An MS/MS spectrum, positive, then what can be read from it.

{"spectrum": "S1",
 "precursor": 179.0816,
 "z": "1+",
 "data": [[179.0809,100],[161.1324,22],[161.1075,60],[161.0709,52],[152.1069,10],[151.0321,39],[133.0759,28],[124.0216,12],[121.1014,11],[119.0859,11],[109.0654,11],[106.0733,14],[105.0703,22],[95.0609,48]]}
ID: Best ion formula, uncertain: C9H11N2O2+. Eluted at 5.6 min.
Fragment ions: 95.0609 = C5H7N2+ (C4H4O2 lost) | 105.0703 = C8H9+ (CH2N2O2 lost) | 109.0654 = C7H9O+ (C2H2N2O lost) | 133.0759 = C8H9N2+ (CH2O2 lost) | 161.0709 = C9H9N2O+ (H2O lost) | 179.0809 = C9H11N2O2+ (precursor)

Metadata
Instrument: Q Exactive
Extract: methanol
Run type: medium control
Medium: YMS
Dataset: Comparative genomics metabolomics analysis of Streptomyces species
